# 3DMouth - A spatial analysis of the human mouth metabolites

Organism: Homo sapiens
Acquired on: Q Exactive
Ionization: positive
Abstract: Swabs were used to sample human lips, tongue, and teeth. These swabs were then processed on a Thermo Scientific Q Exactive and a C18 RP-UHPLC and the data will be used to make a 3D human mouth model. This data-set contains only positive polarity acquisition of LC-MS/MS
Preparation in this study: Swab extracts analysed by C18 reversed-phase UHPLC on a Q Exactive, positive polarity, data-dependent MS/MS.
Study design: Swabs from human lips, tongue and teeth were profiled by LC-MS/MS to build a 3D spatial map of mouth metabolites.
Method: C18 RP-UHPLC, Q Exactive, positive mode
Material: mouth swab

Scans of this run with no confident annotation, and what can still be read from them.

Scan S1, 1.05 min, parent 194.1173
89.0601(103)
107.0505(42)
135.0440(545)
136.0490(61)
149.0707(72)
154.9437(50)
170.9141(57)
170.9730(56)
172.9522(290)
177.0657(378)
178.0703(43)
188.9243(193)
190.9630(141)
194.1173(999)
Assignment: Composition C11H16NO2+; not identified further.

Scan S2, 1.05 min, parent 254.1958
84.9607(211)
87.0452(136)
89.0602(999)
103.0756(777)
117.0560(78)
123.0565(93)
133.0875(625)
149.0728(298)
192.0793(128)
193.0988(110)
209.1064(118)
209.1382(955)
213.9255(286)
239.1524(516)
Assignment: Best ion formula, uncertain: C11H28NO5+. (p = 0.64).
Assigned peaks: 87.0452: C4H7O2+ (C7H21NO3 lost) | 89.0602: C4H9O2+ (C7H19NO3 lost) | 103.0756: C5H11O2+ (C6H17NO3 lost) | 117.0560: C5H9O3+ (C6H19NO2 lost) | 133.0875: C6H13O3+ (C5H15NO2 lost) | 209.1382: C9H21O5+ (C2H7N lost)

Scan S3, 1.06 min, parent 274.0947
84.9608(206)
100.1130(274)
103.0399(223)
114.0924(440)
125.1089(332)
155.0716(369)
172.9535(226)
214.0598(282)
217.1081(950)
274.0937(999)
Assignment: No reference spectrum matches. Candidate ion formulas, none certain: C10H17N3O4P+, score 0.10. Low-mass fragments fit 125.1089 C7H13N2+, 100.1130 C6H14N+.

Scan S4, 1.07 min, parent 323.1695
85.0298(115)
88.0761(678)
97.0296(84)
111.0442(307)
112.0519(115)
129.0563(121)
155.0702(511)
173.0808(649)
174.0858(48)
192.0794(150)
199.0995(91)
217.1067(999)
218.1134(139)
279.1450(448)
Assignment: Best ion formula, uncertain: C14H27O8+. (p = 0.89).
Assigned peaks: 85.0298: C4H5O2+ | 97.0296: C5H5O2+ | 111.0442: C6H7O2+ | 129.0563: C6H9O3+ (C8H18O5 lost) | 217.1067: C10H17O5+ (C4H10O3 lost) | 279.1450: C12H23O7+ (C2H4O lost)

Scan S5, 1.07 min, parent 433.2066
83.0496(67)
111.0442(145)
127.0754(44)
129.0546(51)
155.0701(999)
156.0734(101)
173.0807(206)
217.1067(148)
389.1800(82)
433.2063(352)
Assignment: [M+H]+ of C20H32O10; best candidate, uncertain: 1,4,7,14,17,20-hexaoxacyclohexacosane-8,13,21,26-tetrone, O=C1CCCCC(=O)OCCOCCOC(=O)CCCCC(=O)OCCOCCO1. Likely class: Carboxylic acids and derivatives. (p = 0.67).
Candidates for C20H32O10 [M+H]+, with the chance of each: 1,4,7,14,17,20-hexaoxacyclohexacosane-8,13,21,26-tetrone, O=C1CCCCC(=O)OCCOCCOC(=O)CCCCC(=O)OCCOCCO1 0.67 | something else 0.33
Assigned peaks: 83.0496: C5H7O+ | 111.0442: C6H7O2+ | 127.0754: C7H11O2+ | 129.0546: C6H9O3+ | 217.1067: C10H17O5+ | 389.1800: C18H29O9+ (C2H4O lost) | 433.2063: C20H33O10+ precursor

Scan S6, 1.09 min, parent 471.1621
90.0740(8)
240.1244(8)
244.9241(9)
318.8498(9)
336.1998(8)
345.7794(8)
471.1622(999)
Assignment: Best ion formula, uncertain: C20H32KO10+. This ion alone may not settle the call.

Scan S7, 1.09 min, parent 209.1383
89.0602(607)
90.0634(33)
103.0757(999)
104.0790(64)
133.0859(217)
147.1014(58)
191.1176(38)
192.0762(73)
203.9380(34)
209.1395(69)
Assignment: [M+H]+ of C9H20O5, probably COCCOCCOCCOCCO. Likely class: Organooxygen compounds. (p = 0.74).
Candidates for C9H20O5 [M+H]+, with the chance of each: COCCOCCOCCOCCO 0.74 | something else 0.26
Assigned peaks: 89.0602: C4H9O2+ (C5H12O3 lost) | 103.0757: C5H11O2+ from *CCOCCOC | 133.0859: C6H13O3+ (C3H8O2 lost) | 147.1014: C7H15O3+ from *CCOCCOCCOC | 209.1395: C9H21O5+ precursor

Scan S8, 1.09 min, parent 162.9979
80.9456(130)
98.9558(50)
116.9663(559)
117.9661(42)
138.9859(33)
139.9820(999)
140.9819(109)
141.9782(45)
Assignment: Likely inorganic or metal-containing ion. (p = 0.80)

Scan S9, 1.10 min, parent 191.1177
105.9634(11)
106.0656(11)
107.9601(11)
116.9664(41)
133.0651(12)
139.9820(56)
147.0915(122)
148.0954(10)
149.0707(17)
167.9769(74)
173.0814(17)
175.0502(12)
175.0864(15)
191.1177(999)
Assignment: Best ion formula, uncertain: C11H15N2O+. This scan alone may not settle the call.

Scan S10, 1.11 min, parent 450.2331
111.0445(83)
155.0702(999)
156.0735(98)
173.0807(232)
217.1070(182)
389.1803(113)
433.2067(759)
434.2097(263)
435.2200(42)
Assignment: [M+NH4]+ of C20H32O10, probably 1,4,7,14,17,20-hexaoxacyclohexacosane-8,13,21,26-tetrone, O=C1CCCCC(=O)OCCOCCOC(=O)CCCCC(=O)OCCOCCO1. Likely class: Carboxylic acids and derivatives. (p = 0.74).
Candidates for C20H32O10 [M+NH4]+, with the chance of each: 1,4,7,14,17,20-hexaoxacyclohexacosane-8,13,21,26-tetrone, O=C1CCCCC(=O)OCCOCCOC(=O)CCCCC(=O)OCCOCCO1 0.74 | something else 0.26
Assigned peaks: 111.0445: C6H7O2+ | 217.1070: C10H17O5+ | 389.1803: C18H29O9+ (C2H7NO lost) | 433.2067: C20H33O10+ (NH3 lost)

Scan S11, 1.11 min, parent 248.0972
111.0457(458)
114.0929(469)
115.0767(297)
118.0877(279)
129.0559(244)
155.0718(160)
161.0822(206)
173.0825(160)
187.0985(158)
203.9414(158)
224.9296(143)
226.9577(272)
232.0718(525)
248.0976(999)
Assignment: Best ion formula, uncertain: C12H16NaO4+. What was isolated is the M+1 isotope of that ion. (p = 0.53)

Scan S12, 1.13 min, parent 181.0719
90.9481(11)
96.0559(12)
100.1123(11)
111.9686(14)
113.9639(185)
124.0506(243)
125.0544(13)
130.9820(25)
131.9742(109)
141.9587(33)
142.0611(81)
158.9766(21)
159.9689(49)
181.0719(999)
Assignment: [M+H]+ of C7H8N4O2; a weak lead is Theophylline, Cn1c(=O)c2[nH]cnc2n(C)c1=O or something close to it.

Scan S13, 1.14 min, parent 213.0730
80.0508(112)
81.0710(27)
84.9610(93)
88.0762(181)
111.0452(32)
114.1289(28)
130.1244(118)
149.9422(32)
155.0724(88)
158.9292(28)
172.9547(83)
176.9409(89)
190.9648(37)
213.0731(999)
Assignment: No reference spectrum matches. No confident formula. Low-mass fragments fit 81.0710 C6H9+, 80.0508 C5H6N+.

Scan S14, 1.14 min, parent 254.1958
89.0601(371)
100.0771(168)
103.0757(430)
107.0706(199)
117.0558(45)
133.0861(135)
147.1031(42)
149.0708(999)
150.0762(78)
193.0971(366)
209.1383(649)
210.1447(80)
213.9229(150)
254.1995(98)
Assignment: Likely formula C11H24O5 ([M+NH4]+, ion C11H28NO5+). This scan alone may not settle the call. (p = 0.73).
Assigned peaks: 89.0601: C4H9O2+ (C7H19NO3 lost) | 103.0757: C5H11O2+ (C6H17NO3 lost) | 107.0706: C4H11O3+ (C7H17NO2 lost) | 117.0558: C5H9O3+ (C6H19NO2 lost) | 133.0861: C6H13O3+ (C5H15NO2 lost) | 209.1383: C9H21O5+ (C2H7N lost) | 254.1995: C11H28NO5+ precursor

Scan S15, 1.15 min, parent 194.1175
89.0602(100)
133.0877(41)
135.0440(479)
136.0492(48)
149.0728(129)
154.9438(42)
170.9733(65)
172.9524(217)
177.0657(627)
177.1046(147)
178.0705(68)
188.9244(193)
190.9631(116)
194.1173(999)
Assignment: Composition C11H16NO2+; not identified further.

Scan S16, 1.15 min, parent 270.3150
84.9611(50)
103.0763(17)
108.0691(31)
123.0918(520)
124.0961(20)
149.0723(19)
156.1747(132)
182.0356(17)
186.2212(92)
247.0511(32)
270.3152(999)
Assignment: Best ion formula, uncertain: C18H40N+. This scan alone may not settle the call.

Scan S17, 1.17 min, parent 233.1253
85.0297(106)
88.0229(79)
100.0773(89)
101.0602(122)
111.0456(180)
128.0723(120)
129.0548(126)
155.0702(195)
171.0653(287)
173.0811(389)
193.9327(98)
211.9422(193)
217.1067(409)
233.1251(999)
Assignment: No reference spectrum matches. No confident formula. Low-mass fragments fit 85.0297 C4H5O2+.

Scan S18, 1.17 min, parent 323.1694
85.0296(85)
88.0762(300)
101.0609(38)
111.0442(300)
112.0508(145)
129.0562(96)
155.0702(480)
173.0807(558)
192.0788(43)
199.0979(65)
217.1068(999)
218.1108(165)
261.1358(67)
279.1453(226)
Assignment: Best ion formula, uncertain: C14H27O8+. (p = 0.89).
Assigned peaks: 85.0296: C4H5O2+ | 111.0442: C6H7O2+ | 129.0562: C6H9O3+ (C8H18O5 lost) | 217.1068: C10H17O5+ (C4H10O3 lost) | 261.1358: C12H21O6+ (C2H6O2 lost) | 279.1453: C12H23O7+ (C2H4O lost)

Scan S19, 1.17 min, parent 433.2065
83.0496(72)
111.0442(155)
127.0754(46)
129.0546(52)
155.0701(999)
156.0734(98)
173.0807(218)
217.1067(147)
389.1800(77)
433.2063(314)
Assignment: [M+H]+ of C20H32O10; best candidate, uncertain: 1,4,7,14,17,20-hexaoxacyclohexacosane-8,13,21,26-tetrone, O=C1CCCCC(=O)OCCOCCOC(=O)CCCCC(=O)OCCOCCO1. Likely class: Carboxylic acids and derivatives. (p = 0.67).
Candidates for C20H32O10 [M+H]+, with the chance of each: 1,4,7,14,17,20-hexaoxacyclohexacosane-8,13,21,26-tetrone, O=C1CCCCC(=O)OCCOCCOC(=O)CCCCC(=O)OCCOCCO1 0.67 | something else 0.33
Assigned peaks: 83.0496: C5H7O+ | 111.0442: C6H7O2+ | 127.0754: C7H11O2+ | 129.0546: C6H9O3+ | 217.1067: C10H17O5+ | 389.1800: C18H29O9+ (C2H4O lost) | 433.2063: C20H33O10+ precursor

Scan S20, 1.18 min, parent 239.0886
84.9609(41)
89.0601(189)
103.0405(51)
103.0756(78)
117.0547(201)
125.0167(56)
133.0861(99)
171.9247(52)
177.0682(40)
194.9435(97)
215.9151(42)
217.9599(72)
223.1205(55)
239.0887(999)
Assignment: [M+Na]+ of C10H16O5; best candidate, uncertain: Lactone G (AA-DEG), O=C1CCCCC(=O)OCCOCCO1. This ion alone may not settle the call. (p = 0.58).
Assigned peaks: 89.0601: C4H9O2+ (C6H7NaO3 lost) | 103.0405: C4H7O3+ (C6H9NaO2 lost) | 103.0756: C5H11O2+ (C5H5NaO3 lost) | 117.0547: C5H9O3+ (C5H7NaO2 lost) | 133.0861: C6H13O3+ (C4H3NaO2 lost) | 239.0887: C10H16NaO5+ precursor

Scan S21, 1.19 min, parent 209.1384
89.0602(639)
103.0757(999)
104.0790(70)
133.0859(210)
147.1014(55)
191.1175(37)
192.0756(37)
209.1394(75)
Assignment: [M+H]+ of C9H20O5, probably COCCOCCOCCOCCO. Likely class: Organooxygen compounds. (p = 0.74).
Candidates for C9H20O5 [M+H]+, with the chance of each: COCCOCCOCCOCCO 0.74 | something else 0.26
Assigned peaks: 89.0602: C4H9O2+ (C5H12O3 lost) | 103.0757: C5H11O2+ from *CCOCCOC | 133.0859: C6H13O3+ (C3H8O2 lost) | 147.1014: C7H15O3+ from *CCOCCOCCOC | 209.1394: C9H21O5+ precursor

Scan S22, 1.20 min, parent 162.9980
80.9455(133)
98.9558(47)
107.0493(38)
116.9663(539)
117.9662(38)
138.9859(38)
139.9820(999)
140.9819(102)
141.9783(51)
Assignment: Likely inorganic or metal-containing ion. (p = 0.80)

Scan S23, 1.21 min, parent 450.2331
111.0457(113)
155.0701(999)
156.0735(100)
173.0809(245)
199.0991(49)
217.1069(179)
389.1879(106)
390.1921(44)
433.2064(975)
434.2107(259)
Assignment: [M+NH4]+ of C20H32O10, probably 1,4,7,14,17,20-hexaoxacyclohexacosane-8,13,21,26-tetrone, O=C1CCCCC(=O)OCCOCCOC(=O)CCCCC(=O)OCCOCCO1. Likely class: Carboxylic acids and derivatives. (p = 0.73).
Candidates for C20H32O10 [M+NH4]+, with the chance of each: 1,4,7,14,17,20-hexaoxacyclohexacosane-8,13,21,26-tetrone, O=C1CCCCC(=O)OCCOCCOC(=O)CCCCC(=O)OCCOCCO1 0.73 | something else 0.27
Assigned peaks: 111.0457: C6H7O2+ | 217.1069: C10H17O5+ | 433.2064: C20H33O10+ (NH3 lost)

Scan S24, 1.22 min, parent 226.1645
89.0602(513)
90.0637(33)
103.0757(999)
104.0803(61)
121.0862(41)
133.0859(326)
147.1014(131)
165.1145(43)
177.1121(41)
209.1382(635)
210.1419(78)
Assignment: [M+NH4]+ of C9H20O5, probably COCCOCCOCCOCCO. Likely class: Organooxygen compounds. (p = 0.81).
Candidates for C9H20O5 [M+NH4]+, with the chance of each: COCCOCCOCCOCCO 0.81 | something else 0.19
Assigned peaks: 89.0602: C4H9O2+ (C5H15NO3 lost) | 103.0757: C5H11O2+ from *CCOCCOC | 121.0862: C5H13O3+ (C4H11NO2 lost) | 133.0859: C6H13O3+ (C3H11NO2 lost) | 147.1014: C7H15O3+ from *CCOCCOCCOC | 177.1121: C8H17O4+ (CH7NO lost) | 209.1382: C9H21O5+ (NH3 lost)

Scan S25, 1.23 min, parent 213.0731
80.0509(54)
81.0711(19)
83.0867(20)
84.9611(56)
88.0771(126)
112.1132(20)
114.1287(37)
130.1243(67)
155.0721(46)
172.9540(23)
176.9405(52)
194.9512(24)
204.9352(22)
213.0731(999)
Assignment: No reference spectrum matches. No confident formula. Low-mass fragments fit 88.0771 C4H10NO+, 83.0867 C6H11+, 81.0711 C6H9+, 80.0509 C5H6N+.

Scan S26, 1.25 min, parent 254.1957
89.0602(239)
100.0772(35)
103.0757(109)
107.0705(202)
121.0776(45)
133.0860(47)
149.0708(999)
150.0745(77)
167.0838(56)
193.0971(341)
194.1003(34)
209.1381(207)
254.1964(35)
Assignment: Best ion formula, uncertain: C11H28NO5+. This scan alone may not settle the call. Much of the strong signal is not assigned to this ion.

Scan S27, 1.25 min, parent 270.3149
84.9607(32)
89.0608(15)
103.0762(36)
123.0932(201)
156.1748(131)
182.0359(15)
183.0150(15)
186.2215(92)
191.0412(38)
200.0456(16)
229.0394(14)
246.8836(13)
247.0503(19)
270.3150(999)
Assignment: Best ion formula, uncertain: C18H40N+. This scan alone may not settle the call.

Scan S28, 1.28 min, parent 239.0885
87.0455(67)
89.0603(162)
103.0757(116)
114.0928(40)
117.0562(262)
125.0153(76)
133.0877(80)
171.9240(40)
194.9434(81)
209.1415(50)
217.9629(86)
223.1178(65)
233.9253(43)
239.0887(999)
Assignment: [M+Na]+ of C10H16O5, probably Lactone G (AA-DEG), O=C1CCCCC(=O)OCCOCCO1. This ion alone may not settle the call. (p = 0.71).
Assigned peaks: 87.0455: C4H7O2+ (C6H9NaO3 lost) | 89.0603: C4H9O2+ (C6H7NaO3 lost) | 103.0757: C5H11O2+ (C5H5NaO3 lost) | 117.0562: C5H9O3+ (C5H7NaO2 lost) | 133.0877: C6H13O3+ (C4H3NaO2 lost) | 239.0887: C10H16NaO5+ precursor

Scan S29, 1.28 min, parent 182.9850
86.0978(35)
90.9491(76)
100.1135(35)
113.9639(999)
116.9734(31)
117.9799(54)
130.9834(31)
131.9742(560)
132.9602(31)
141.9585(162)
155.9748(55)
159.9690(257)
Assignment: Likely inorganic or metal-containing ion. (p = 0.80)
